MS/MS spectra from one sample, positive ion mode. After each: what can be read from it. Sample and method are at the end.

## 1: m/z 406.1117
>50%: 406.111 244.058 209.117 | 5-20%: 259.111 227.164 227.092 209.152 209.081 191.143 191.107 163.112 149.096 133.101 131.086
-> Losses from the precursor: C6H10O5 to 244.058. Fragments with one fitting formula: 149.096 C10H13O+, 133.101 C10H13+, 131.086 C10H11+. Candidate ion formulas, none certain: C15H24N3O6S2+ (score 0.08, explains 100%). Observed at 226 s.

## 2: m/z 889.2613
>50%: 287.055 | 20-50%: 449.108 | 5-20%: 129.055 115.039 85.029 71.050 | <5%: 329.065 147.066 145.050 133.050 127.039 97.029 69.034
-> [M+H]+ of C38H48O24; a weak lead is CC1OC(OCC2OC(Oc3c(-c4ccc(O)cc4)oc4cc(OC5OC(CO)C(O)C(O)C5O)cc(O)c4c3=O)C(OC3OCC(O)C(O)C3O)C(O)C2O)C(O)C(O)C1O or something close to it. Likely class: Flavonoids. Confidence 0.52. Observed at 228 s.
Peak formulas, by exact mass: 449.108 = C21H21O11+; 287.055 = C15H11O6+; 129.055 = C6H9O3+; 115.039 = C5H7O3+; 97.029 = C5H5O2+; 85.029 = C4H5O2+; 71.050 = C4H7O+

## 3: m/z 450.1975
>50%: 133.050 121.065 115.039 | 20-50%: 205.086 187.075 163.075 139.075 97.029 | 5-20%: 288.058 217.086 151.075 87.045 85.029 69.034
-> [M+NH4]+ of C19H28O11; probably osmanthuside H, OCC1(O)COC(OCC2OC(OCCc3ccc(O)cc3)C(O)C(O)C2O)C1O or a near isomer. Likely class: Phenols. Confidence 0.89. Observed at 229 s.
Peak formulas, by exact mass: 288.058 = C7H14NO11+ (C12H18 lost); 217.086 = C13H13O3+; 205.086 = C12H13O3+; 187.075 = C12H11O2+; 163.075 = C10H11O2+; 151.075 = C9H11O2+; 139.075 = C8H11O2+; 133.050 = C5H9O4+; 121.065 = C8H9O+; 115.039 = C5H7O3+; 97.029 = C5H5O2+; 87.045 = C4H7O2+; 85.029 = C4H5O2+; 69.034 = C4H5O+

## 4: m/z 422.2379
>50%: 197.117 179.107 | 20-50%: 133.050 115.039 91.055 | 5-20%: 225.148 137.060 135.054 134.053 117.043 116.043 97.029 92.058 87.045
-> Best ion formula, uncertain: C19H36NO9+. A better scan would help confirm this. Confidence 0.74. Observed at 232 s.
Peak formulas, by exact mass: 225.148 = C13H21O3+ (C6H15NO6 lost); 197.117 = C11H17O3+; 179.107 = C11H15O2+; 137.060 = C8H9O2+; 133.050 = C5H9O4+; 115.039 = C5H7O3+; 97.029 = C5H5O2+; 91.055 = C7H7+; 87.045 = C4H7O2+

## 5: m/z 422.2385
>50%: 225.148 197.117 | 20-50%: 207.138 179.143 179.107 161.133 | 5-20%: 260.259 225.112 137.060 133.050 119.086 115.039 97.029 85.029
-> Best ion formula, uncertain: C19H36NO9+. Confidence 0.53. Observed at 233 s.
Structure candidates for C19H32O9 [M+NH4]+, most likely first: CC1=CCC2(O)C(C)(CC(O)C(OC3OC(CO)C(O)C(O)C3O)C2(C)C)O1 0.14; CC(CCC1(O)C2(C)COC1(C)CC(=O)C2)OC1OC(CO)C(O)C(O)C1O 0.04; not listed 0.82
Peak formulas, by exact mass: 260.259 = C15H34NO2+ (C4H2O7 lost); 225.148 = C13H21O3+ (C6H15NO6 lost); 225.112 = C12H17O4+ (C7H19NO5 lost); 207.138 = C13H19O2+; 197.117 = C11H17O3+; 179.143 = C12H19O+; 179.107 = C11H15O2+; 161.133 = C12H17+; 137.060 = C8H9O2+; 133.050 = C5H9O4+; 119.086 = C9H11+; 115.039 = C5H7O3+; 97.029 = C5H5O2+; 85.029 = C4H5O2+

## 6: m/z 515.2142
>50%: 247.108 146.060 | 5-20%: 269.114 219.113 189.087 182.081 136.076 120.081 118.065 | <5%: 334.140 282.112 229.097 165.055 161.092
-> Best ion formula, uncertain: C24H35O12+. A better scan would help confirm this. Much of the strong signal is not assigned to this ion. Observed at 235 s.

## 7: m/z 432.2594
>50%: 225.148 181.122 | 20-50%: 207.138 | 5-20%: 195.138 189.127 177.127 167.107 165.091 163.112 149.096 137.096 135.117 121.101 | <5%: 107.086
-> Best ion formula, uncertain: C21H38NO8+. Confidence 0.90. Observed at 239 s.
Peak formulas, by exact mass: 225.148 = C13H21O3+; 207.138 = C13H19O2+; 195.138 = C12H19O2+; 189.127 = C13H17O+; 181.122 = C11H17O2+; 177.127 = C12H17O+; 167.107 = C10H15O2+; 165.091 = C10H13O2+; 163.112 = C11H15O+; 149.096 = C10H13O+; 137.096 = C9H13O+; 135.117 = C10H15+; 121.101 = C9H13+; 107.086 = C8H11+

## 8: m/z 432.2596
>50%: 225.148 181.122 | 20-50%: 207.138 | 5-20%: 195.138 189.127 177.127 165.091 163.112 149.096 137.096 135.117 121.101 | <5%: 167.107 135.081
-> Best ion formula, uncertain: C21H38NO8+. Confidence 0.90. Observed at 241 s.
Peak formulas, by exact mass: 225.148 = C13H21O3+; 207.138 = C13H19O2+; 195.138 = C12H19O2+; 189.127 = C13H17O+; 181.122 = C11H17O2+; 177.127 = C12H17O+; 167.107 = C10H15O2+; 165.091 = C10H13O2+; 163.112 = C11H15O+; 149.096 = C10H13O+; 137.096 = C9H13O+; 135.117 = C10H15+; 135.081 = C9H11O+; 121.101 = C9H13+

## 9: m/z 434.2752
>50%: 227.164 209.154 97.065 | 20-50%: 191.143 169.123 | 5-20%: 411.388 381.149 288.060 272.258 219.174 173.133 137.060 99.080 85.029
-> Best ion formula, uncertain: C21H40NO8+. Confidence 0.55. Observed at 243 s.
Peak formulas, by exact mass: 272.258 = C16H34NO2+ (C5H6O6 lost); 227.164 = C13H23O3+; 219.174 = C15H23O+; 209.154 = C13H21O2+; 191.143 = C13H19O+; 173.133 = C13H17+; 169.123 = C10H17O2+; 137.060 = C8H9O2+; 99.080 = C6H11O+; 97.065 = C6H9O+; 85.029 = C4H5O2+

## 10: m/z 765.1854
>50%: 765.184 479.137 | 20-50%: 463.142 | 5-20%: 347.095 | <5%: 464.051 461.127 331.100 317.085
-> Best ion formula, uncertain: C32H38NaO20+. Confidence 0.84. Observed at 246 s.
Structure candidates for C32H38O20 [M+Na]+, most likely first: O=c1c(OC2OC(COC3OC(CO)C(O)C(O)C3O)C(O)C(O)C2OC2OCC(O)C(O)C2O)c(-c2ccc(O)cc2)oc2cc(O)cc(O)c12 0.11; O=c1c(OC2OC(CO)C(O)C(O)C2OC2OC(CO)C(O)C(O)C2OC2OCC(O)C(O)C2O)c(-c2ccc(O)cc2)oc2cc(O)cc(O)c12 0.08; O=c1c(OC2OC(CO)C(O)C(OC3OC(CO)C(O)C(O)C3O)C2OC2OCC(O)C(O)C2O)c(-c2ccc(O)cc2)oc2cc(O)cc(O)c12 0.06; not listed 0.75
Peak formulas, by exact mass: 765.184 = C32H38NaO20+ precursor; 479.137 = C17H28NaO14+; 463.142 = C17H28NaO13+; 347.095 = C12H20NaO10+

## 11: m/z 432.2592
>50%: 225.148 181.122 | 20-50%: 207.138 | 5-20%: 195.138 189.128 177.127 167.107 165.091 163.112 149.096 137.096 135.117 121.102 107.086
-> Best ion formula, uncertain: C21H38NO8+. Confidence 0.90. Observed at 248 s.
Peak formulas, by exact mass: 225.148 = C13H21O3+; 207.138 = C13H19O2+; 195.138 = C12H19O2+; 189.128 = C13H17O+; 181.122 = C11H17O2+; 177.127 = C12H17O+; 167.107 = C10H15O2+; 165.091 = C10H13O2+; 163.112 = C11H15O+; 149.096 = C10H13O+; 137.096 = C9H13O+; 135.117 = C10H15+; 121.102 = C9H13+; 107.086 = C8H11+

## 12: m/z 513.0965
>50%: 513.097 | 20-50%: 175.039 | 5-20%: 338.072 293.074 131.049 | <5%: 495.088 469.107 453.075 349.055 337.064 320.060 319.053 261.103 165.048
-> Candidate ion formulas, none certain: C24H21N2O9S+ (score 0.21, explains 100%). Observed at 249 s.

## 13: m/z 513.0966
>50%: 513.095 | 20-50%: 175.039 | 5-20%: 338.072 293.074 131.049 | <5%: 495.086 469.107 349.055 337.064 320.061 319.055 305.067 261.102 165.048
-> Losses from the precursor: C6H8O6 to 337.064. Candidate ion formulas, none certain: C24H21N2O9S+ (score 0.25, explains 100%). Observed at 250 s.

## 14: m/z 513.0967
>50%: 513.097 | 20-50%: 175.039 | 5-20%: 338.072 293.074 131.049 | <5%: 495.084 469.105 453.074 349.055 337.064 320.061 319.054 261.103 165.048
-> Losses from the precursor: C6H8O6 to 337.064. Candidate ion formulas, none certain: C24H21N2O9S+ (score 0.30, explains 100%). Observed at 251 s.

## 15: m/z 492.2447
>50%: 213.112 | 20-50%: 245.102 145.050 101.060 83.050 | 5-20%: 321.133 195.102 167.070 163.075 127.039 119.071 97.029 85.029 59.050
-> Best ion formula, uncertain: C22H38NO11+. Confidence 0.65. Observed at 256 s.
Peak formulas, by exact mass: 245.102 = C11H17O6+; 213.112 = C11H17O4+; 195.102 = C11H15O3+; 167.070 = C9H11O3+; 163.075 = C10H11O2+; 145.050 = C6H9O4+; 127.039 = C6H7O3+; 119.071 = C5H11O3+; 101.060 = C5H9O2+; 97.029 = C5H5O2+; 85.029 = C4H5O2+; 83.050 = C5H7O+; 59.050 = C3H7O+

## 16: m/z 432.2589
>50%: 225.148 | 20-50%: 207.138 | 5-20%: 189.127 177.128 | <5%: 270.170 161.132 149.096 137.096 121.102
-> Best ion formula, uncertain: C21H38NO8+. Confidence 0.85. Observed at 259 s.
Peak formulas, by exact mass: 225.148 = C13H21O3+; 207.138 = C13H19O2+; 189.127 = C13H17O+; 177.128 = C12H17O+; 137.096 = C9H13O+

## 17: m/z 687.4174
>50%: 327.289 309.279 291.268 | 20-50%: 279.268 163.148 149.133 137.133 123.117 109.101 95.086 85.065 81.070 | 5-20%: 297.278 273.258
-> Best ion formula, uncertain: C32H63O15+. Confidence 0.81. Observed at 267 s.
Peak formulas, by exact mass: 327.289 = C20H39O3+; 309.279 = C20H37O2+; 297.278 = C19H37O2+; 291.268 = C20H35O+; 279.268 = C19H35O+; 273.258 = C20H33+; 163.148 = C12H19+; 149.133 = C11H17+; 137.133 = C10H17+; 123.117 = C9H15+; 109.101 = C8H13+; 95.086 = C7H11+; 85.065 = C5H9O+; 81.070 = C6H9+

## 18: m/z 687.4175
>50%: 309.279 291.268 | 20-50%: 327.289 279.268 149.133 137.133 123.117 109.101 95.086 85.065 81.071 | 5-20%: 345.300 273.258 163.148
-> Best ion formula, uncertain: C32H63O15+. Confidence 0.81. Observed at 268 s.
Peak formulas, by exact mass: 345.300 = C20H41O4+; 327.289 = C20H39O3+; 309.279 = C20H37O2+; 291.268 = C20H35O+; 279.268 = C19H35O+; 273.258 = C20H33+; 163.148 = C12H19+; 149.133 = C11H17+; 137.133 = C10H17+; 123.117 = C9H15+; 109.101 = C8H13+; 95.086 = C7H11+; 85.065 = C5H9O+; 81.071 = C6H9+

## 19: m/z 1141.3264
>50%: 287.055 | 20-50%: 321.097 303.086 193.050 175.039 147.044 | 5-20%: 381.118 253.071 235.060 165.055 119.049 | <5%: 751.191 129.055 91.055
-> Best ion formula, uncertain: C50H61O30+. Confidence 0.51. Observed at 268 s.
Peak formulas, by exact mass: 381.118 = C18H21O9+; 321.097 = C16H17O7+; 303.086 = C16H15O6+; 287.055 = C15H11O6+; 253.071 = C12H13O6+; 235.060 = C12H11O5+; 193.050 = C10H9O4+; 175.039 = C10H7O3+; 165.055 = C9H9O3+; 147.044 = C9H7O2+; 129.055 = C6H9O3+; 119.049 = C8H7O+

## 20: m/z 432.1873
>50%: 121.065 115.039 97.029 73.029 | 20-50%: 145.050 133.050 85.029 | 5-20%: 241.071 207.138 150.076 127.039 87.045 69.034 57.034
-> [M+NH4]+ of C19H26O10; a weak lead is Ptelatoside A, C=Cc1ccc(OC2OC(COC3OCC(O)C(O)C3O)C(O)C(O)C2O)cc1 or something close to it. Confidence 0.52. Observed at 268 s.
Structure candidates for C19H26O10 [M+NH4]+, most likely first: Ptelatoside A, C=Cc1ccc(OC2OC(COC3OCC(O)C(O)C3O)C(O)C(O)C2O)cc1 0.33; not listed 0.67
Peak formulas, by exact mass: 241.071 = C11H13O6+ (C8H17NO4 lost); 207.138 = C13H19O2+; 150.076 = C5H12NO4+; 145.050 = C6H9O4+; 133.050 = C5H9O4+; 127.039 = C6H7O3+; 121.065 = C8H9O+; 115.039 = C5H7O3+; 97.029 = C5H5O2+; 87.045 = C4H7O2+; 85.029 = C4H5O2+; 73.029 = C3H5O2+; 69.034 = C4H5O+; 57.034 = C3H5O+

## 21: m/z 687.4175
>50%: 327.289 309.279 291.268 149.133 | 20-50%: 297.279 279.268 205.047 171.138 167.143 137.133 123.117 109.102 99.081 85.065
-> C32H63O15+; most likely C32H62O15 as [M+H]+. No structure assigned. Confidence 0.80. Observed at 269 s.
Peak formulas, by exact mass: 327.289 = C20H39O3+; 309.279 = C20H37O2+; 297.279 = C19H37O2+; 291.268 = C20H35O+; 279.268 = C19H35O+; 171.138 = C10H19O2+; 167.143 = C11H19O+; 149.133 = C11H17+; 137.133 = C10H17+; 123.117 = C9H15+; 109.102 = C8H13+; 99.081 = C6H11O+; 85.065 = C5H9O+

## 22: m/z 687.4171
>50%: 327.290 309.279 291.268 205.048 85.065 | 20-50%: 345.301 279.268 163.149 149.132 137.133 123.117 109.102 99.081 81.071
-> C32H63O15+; most likely C32H62O15 as [M+H]+. No structure assigned. Confidence 0.80. Observed at 271 s.
Peak formulas, by exact mass: 345.301 = C20H41O4+; 327.290 = C20H39O3+; 309.279 = C20H37O2+; 291.268 = C20H35O+; 279.268 = C19H35O+; 163.149 = C12H19+; 149.132 = C11H17+; 137.133 = C10H17+; 123.117 = C9H15+; 109.102 = C8H13+; 99.081 = C6H11O+; 85.065 = C5H9O+; 81.071 = C6H9+

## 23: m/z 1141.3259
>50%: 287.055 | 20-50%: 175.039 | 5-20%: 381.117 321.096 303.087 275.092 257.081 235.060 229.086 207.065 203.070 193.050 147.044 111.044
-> Best ion formula, uncertain: C50H61O30+. Confidence 0.51. Observed at 273 s.
Peak formulas, by exact mass: 381.117 = C18H21O9+; 321.096 = C16H17O7+; 303.087 = C16H15O6+; 287.055 = C15H11O6+; 275.092 = C15H15O5+; 257.081 = C15H13O4+; 235.060 = C12H11O5+; 229.086 = C14H13O3+; 207.065 = C11H11O4+; 203.070 = C12H11O3+; 193.050 = C10H9O4+; 175.039 = C10H7O3+; 147.044 = C9H7O2+; 111.044 = C6H7O2+

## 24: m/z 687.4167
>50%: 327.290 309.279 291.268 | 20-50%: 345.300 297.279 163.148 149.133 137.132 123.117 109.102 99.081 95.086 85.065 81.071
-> Best ion formula, uncertain: C32H63O15+. Confidence 0.81. Observed at 273 s.
Peak formulas, by exact mass: 345.300 = C20H41O4+; 327.290 = C20H39O3+; 309.279 = C20H37O2+; 297.279 = C19H37O2+; 291.268 = C20H35O+; 163.148 = C12H19+; 149.133 = C11H17+; 137.132 = C10H17+; 123.117 = C9H15+; 109.102 = C8H13+; 99.081 = C6H11O+; 95.086 = C7H11+; 85.065 = C5H9O+; 81.071 = C6H9+

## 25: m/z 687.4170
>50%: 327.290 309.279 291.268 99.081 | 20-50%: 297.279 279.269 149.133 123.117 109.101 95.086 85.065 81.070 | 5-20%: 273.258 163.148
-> Best ion formula, uncertain: C32H63O15+. Confidence 0.81. Observed at 275 s.
Peak formulas, by exact mass: 327.290 = C20H39O3+; 309.279 = C20H37O2+; 297.279 = C19H37O2+; 291.268 = C20H35O+; 279.269 = C19H35O+; 273.258 = C20H33+; 163.148 = C12H19+; 149.133 = C11H17+; 123.117 = C9H15+; 109.101 = C8H13+; 99.081 = C6H11O+; 95.086 = C7H11+; 85.065 = C5H9O+; 81.070 = C6H9+

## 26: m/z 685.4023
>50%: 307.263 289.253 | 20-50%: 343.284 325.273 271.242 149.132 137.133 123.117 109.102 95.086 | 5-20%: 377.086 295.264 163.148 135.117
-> C32H61O15+; most likely C32H60O15 as [M+H]+. No structure assigned. Confidence 0.74. Observed at 276 s.
Peak formulas, by exact mass: 343.284 = C20H39O4+; 325.273 = C20H37O3+; 307.263 = C20H35O2+; 295.264 = C19H35O2+; 289.253 = C20H33O+; 271.242 = C20H31+; 163.148 = C12H19+; 149.132 = C11H17+; 137.133 = C10H17+; 135.117 = C10H15+; 123.117 = C9H15+; 109.102 = C8H13+; 95.086 = C7H11+

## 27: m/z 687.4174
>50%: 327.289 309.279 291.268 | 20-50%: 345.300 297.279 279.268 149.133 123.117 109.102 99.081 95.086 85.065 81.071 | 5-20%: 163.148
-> Best ion formula, uncertain: C32H63O15+. Confidence 0.81. Observed at 276 s.
Peak formulas, by exact mass: 345.300 = C20H41O4+; 327.289 = C20H39O3+; 309.279 = C20H37O2+; 297.279 = C19H37O2+; 291.268 = C20H35O+; 279.268 = C19H35O+; 163.148 = C12H19+; 149.133 = C11H17+; 123.117 = C9H15+; 109.102 = C8H13+; 99.081 = C6H11O+; 95.086 = C7H11+; 85.065 = C5H9O+; 81.071 = C6H9+

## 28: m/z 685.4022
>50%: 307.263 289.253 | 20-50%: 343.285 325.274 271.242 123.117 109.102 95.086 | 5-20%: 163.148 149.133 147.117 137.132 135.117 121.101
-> Best ion formula, uncertain: C32H61O15+. Confidence 0.81. Observed at 277 s.
Peak formulas, by exact mass: 343.285 = C20H39O4+; 325.274 = C20H37O3+; 307.263 = C20H35O2+; 289.253 = C20H33O+; 271.242 = C20H31+; 163.148 = C12H19+; 149.133 = C11H17+; 147.117 = C11H15+; 137.132 = C10H17+; 135.117 = C10H15+; 123.117 = C9H15+; 121.101 = C9H13+; 109.102 = C8H13+; 95.086 = C7H11+

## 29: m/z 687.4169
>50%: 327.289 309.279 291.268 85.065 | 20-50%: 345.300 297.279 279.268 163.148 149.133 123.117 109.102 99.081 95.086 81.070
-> C32H63O15+; most likely C32H62O15 as [M+H]+. No structure assigned. Confidence 0.81. Observed at 277 s.
Peak formulas, by exact mass: 345.300 = C20H41O4+; 327.289 = C20H39O3+; 309.279 = C20H37O2+; 297.279 = C19H37O2+; 291.268 = C20H35O+; 279.268 = C19H35O+; 163.148 = C12H19+; 149.133 = C11H17+; 123.117 = C9H15+; 109.102 = C8H13+; 99.081 = C6H11O+; 95.086 = C7H11+; 85.065 = C5H9O+; 81.070 = C6H9+

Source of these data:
Organism: Hydnophytum simplex
Mass spectrometer: Orbitrap Fusion
This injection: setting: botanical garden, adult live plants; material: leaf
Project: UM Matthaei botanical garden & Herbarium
